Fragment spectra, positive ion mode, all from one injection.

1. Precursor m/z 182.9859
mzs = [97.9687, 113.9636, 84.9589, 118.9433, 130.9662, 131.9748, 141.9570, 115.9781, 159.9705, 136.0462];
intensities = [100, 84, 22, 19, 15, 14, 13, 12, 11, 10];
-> Likely inorganic or metal-containing ion. (p = 0.80). RT = 119 s

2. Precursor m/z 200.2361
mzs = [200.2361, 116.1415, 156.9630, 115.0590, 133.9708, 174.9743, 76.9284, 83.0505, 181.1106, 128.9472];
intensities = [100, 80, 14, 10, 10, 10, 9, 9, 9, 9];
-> Ion formula C13H30N+; adduct and structure open. This scan alone may not settle the call. Some main peaks are unassigned, so the spectrum may be mixed. RT = 229 s

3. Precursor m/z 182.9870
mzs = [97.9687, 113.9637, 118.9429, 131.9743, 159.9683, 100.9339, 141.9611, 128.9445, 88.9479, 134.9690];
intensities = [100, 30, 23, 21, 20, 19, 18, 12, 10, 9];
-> Likely inorganic or metal-containing ion. (p = 0.80). RT = 73 s

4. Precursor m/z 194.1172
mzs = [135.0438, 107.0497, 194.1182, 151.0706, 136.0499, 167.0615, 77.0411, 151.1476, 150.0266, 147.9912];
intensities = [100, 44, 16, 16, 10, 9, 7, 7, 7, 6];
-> Ion formula C11H16NO2+; adduct and structure open. This scan alone may not settle the call. (p = 0.98). RT = 312 s.
Peak assignments: 107.0497 C7H7O+; 135.0438 C8H7O2+; 194.1182 C11H16NO2+ precursor

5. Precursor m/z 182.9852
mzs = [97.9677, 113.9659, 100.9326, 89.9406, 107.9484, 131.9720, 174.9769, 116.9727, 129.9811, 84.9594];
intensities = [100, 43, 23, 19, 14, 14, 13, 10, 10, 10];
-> Likely inorganic or metal-containing ion. (p = 0.65). RT = 60 s

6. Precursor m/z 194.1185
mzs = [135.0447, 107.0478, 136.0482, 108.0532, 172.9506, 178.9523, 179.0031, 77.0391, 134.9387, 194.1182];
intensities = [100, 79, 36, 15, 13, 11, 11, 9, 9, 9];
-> Ion formula probably C11H16NO2+. This scan alone may not settle the call. RT = 158 s

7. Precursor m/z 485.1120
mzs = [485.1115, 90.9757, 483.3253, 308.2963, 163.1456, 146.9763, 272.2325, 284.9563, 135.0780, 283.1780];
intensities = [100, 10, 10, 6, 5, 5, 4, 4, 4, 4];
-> Ion formula probably C23H21F3N2NaO3S+. This ion alone may not settle the call. RT = 409 s

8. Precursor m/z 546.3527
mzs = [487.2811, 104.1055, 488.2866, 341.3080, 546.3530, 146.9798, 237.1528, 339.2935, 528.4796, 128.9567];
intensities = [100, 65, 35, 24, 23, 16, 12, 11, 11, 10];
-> Tentatively the lipid LPC 18:0 (C26H54NO7P, [M+Na]+). (p = 0.58). RT = 396 s.
Peak assignments: 339.2935 C24H37N+•; 341.3080 C24H39N+•; 487.2811 C23H45NaO7P+; 546.3530 C26H54NNaO7P+ precursor

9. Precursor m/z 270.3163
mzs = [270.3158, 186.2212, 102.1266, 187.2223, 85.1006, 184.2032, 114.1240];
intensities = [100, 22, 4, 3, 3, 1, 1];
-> Ion formula C18H40N+; adduct and structure open. Class: Organonitrogen compounds. This scan alone may not settle the call. (p = 0.97). RT = 327 s.
Peak assignments: 85.1006 C6H13+; 186.2212 C12H28N+; 270.3158 C18H40N+ precursor

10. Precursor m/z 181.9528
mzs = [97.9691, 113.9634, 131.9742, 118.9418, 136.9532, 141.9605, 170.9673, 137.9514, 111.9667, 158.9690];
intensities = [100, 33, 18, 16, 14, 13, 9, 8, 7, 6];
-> Likely inorganic or metal-containing ion. (p = 0.65). RT = 91 s

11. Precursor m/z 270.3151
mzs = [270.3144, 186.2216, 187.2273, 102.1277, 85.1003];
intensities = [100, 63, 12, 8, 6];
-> Ion formula C18H40N+; adduct and structure open. Class: Organonitrogen compounds. This scan alone may not settle the call. (p = 0.91). RT = 313 s.
Peak assignments: 85.1003 C6H13+; 102.1277 C6H16N+; 186.2216 C12H28N+; 270.3144 C18H40N+ precursor

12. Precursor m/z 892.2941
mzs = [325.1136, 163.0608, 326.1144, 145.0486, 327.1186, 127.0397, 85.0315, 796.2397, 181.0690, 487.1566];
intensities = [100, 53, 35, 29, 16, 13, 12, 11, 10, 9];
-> By mass alone: 127.0397 C6H7O3+. Formula: undetermined. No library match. RT = 134 s

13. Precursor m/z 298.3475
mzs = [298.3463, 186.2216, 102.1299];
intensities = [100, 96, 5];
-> Ion formula C20H44N+; adduct and structure open. This scan alone may not settle the call. (p = 0.96). RT = 350 s.
Peak assignments: 186.2216 C12H28N+; 298.3463 C20H44N+ precursor

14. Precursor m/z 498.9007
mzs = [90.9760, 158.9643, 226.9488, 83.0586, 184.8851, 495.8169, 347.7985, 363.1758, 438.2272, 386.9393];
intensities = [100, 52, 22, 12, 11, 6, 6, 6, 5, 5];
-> Likely inorganic or metal-containing ion. (p = 0.80). RT = 417 s

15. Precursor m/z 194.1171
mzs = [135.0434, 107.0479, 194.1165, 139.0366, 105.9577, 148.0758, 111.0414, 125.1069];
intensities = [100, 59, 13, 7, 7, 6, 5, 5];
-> Ion formula probably C11H16NO2+. (p = 0.86). RT = 343 s.
Peak assignments: 135.0434 C8H7O2+; 148.0758 C9H10NO+; 194.1165 C11H16NO2+ precursor

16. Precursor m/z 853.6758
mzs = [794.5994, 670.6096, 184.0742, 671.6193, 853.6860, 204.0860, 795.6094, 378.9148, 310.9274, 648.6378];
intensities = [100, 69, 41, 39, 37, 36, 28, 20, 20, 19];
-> Tentatively the lipid SM 42:1;O3 (C47H95N2O7P, [M+Na]+). (p = 0.59). RT = 390 s.
Peak assignments: 794.5994 C44H86NNaO7P+; 853.6860 C47H95N2NaO7P+ precursor

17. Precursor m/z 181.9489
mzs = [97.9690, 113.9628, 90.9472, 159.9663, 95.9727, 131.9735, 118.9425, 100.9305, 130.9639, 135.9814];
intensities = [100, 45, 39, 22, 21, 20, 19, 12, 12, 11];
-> Likely inorganic or metal-containing ion. (p = 0.65). RT = 115 s

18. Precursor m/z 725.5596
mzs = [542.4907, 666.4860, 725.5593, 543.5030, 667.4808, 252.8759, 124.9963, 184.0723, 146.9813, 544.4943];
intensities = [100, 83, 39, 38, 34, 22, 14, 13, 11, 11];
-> Ion formula probably C41H78N2O6P+. RT = 398 s

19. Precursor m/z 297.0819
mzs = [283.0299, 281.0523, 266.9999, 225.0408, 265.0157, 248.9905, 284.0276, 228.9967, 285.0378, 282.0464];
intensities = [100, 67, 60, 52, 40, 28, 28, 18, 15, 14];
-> Likely siloxane background ion. This scan alone may not settle the call. (p = 0.93). RT = 358 s

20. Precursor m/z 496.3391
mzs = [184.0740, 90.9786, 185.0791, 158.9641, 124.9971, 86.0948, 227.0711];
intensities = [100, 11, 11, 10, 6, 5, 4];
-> Ion formula C24H51NO7P+; adduct and structure open. This scan alone may not settle the call. (p = 0.97). RT = 366 s.
Peak assignments: 184.0740 C5H15NO4P+

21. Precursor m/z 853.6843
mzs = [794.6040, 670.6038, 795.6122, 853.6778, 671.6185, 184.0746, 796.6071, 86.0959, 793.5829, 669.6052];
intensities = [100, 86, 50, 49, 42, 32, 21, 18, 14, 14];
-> Ion formula probably C49H94N2O7P+. RT = 407 s.
Peak assignments: 86.0959 C5H12N+; 184.0746 C12H10NO+; 794.6040 C46H85NO7P+; 795.6122 C46H86NO7P+•; 853.6778 C49H94N2O7P+ precursor

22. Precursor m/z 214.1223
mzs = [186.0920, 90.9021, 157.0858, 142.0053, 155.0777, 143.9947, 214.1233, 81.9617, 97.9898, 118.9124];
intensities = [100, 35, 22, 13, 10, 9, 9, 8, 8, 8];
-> C14H16NO+; most likely C14H15NO as [M+H]+. No structure assigned. (p = 0.76). RT = 175 s.
Peak assignments: 186.0920 C12H12NO+; 214.1233 C14H16NO+ precursor

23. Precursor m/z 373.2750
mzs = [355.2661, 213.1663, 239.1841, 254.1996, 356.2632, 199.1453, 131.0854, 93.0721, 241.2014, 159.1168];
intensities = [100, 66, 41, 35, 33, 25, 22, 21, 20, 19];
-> Ion formula C24H37O3+; adduct and structure open. Some main peaks are unassigned, so the spectrum may be mixed. RT = 293 s

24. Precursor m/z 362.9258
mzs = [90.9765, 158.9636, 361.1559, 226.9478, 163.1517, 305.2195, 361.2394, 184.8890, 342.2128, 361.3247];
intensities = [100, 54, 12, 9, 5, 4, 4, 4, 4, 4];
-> Likely inorganic or metal-containing ion. (p = 0.80). RT = 420 s

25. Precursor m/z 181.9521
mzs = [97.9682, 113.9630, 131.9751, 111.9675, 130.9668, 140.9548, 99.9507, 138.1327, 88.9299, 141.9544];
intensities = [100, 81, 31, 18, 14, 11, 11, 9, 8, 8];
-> Likely inorganic or metal-containing ion. (p = 0.65). RT = 97 s

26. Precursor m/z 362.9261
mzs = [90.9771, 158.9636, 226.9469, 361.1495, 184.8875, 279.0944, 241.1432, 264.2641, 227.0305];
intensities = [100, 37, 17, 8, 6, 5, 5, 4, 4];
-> Likely inorganic or metal-containing ion. (p = 0.80). RT = 419 s

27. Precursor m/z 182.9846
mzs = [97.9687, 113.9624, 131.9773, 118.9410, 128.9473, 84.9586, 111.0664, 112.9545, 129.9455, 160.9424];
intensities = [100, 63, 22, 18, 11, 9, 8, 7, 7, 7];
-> Likely inorganic or metal-containing ion. (p = 0.80). RT = 116 s

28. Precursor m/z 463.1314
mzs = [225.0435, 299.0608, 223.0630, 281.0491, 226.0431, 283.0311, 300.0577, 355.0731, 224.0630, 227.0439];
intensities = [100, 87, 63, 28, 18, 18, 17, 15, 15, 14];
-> Formula: undetermined. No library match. RT = 410 s

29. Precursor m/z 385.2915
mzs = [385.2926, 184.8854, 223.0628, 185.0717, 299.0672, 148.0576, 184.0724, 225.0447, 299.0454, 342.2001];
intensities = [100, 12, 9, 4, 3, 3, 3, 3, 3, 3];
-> Likely siloxane background ion. This scan alone may not settle the call. (p = 0.93). RT = 396 s

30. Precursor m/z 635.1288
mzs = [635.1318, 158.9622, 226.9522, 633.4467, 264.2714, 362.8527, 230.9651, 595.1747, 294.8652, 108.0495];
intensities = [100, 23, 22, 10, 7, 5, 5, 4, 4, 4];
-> Likely inorganic or metal-containing ion. This scan alone may not settle the call. (p = 0.78). RT = 416 s

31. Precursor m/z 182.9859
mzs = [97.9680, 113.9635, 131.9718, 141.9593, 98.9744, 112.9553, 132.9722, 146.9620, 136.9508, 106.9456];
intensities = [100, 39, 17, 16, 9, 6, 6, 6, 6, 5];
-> Likely inorganic or metal-containing ion. (p = 0.80). RT = 125 s

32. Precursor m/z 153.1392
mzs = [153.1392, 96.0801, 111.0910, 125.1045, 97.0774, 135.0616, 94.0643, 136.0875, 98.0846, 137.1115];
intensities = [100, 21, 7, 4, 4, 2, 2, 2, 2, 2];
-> Ion formula C9H17N2+; adduct and structure open. Class: Azepanes. This scan alone may not settle the call. (p = 0.96). RT = 415 s.
Peak assignments: 94.0643 C6H8N+; 96.0801 C6H10N+; 111.0910 C6H11N2+; 153.1392 C9H17N2+ precursor

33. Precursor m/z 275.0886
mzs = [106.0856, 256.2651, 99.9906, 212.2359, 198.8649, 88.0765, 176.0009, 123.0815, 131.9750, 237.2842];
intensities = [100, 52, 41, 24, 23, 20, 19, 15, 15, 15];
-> By mass alone: 106.0856 C4H12NO2+, 88.0765 C4H10NO+. Formula: undetermined. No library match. RT = 266 s

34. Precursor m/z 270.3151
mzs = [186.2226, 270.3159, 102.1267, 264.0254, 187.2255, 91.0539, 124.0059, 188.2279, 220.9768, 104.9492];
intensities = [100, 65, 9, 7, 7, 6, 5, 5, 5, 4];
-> Ion formula C18H40N+; adduct and structure open. Class: Organonitrogen compounds. This scan alone may not settle the call. (p = 0.97). RT = 312 s.
Peak assignments: 102.1267 C6H16N+; 186.2226 C12H28N+; 270.3159 C18H40N+ precursor

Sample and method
MS platform: maXis
Run type: blank
Method: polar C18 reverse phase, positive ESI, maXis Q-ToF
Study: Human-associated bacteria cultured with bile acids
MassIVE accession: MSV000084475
